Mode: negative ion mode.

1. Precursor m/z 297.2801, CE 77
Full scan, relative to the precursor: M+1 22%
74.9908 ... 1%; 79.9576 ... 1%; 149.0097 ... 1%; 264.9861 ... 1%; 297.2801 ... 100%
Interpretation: Ion formula C19H37O2-; adduct and structure open. Retention 43 s.

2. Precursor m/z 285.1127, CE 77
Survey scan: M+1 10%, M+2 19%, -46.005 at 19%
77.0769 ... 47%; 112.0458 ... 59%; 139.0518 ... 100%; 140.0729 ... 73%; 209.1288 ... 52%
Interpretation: Ion formula C12H18ClN4O2-; adduct and structure open. This ion alone may not settle the call. Retention 100 s.

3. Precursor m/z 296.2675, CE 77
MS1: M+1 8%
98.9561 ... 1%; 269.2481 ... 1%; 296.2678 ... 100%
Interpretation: Tentatively the lipid FA 19:1 (C19H36O2, [M-H]-). The selected precursor is its M+1 isotope peak. Estimated probability 0.61. Retention 44 s.

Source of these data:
Source: Escherichia coli
Acquired on: Thermo Orbitrap Exploris 240
Run details: material: bacterial cell pellet; dose: 4x MIC; strain: clinical isolate; time: 4 h
Data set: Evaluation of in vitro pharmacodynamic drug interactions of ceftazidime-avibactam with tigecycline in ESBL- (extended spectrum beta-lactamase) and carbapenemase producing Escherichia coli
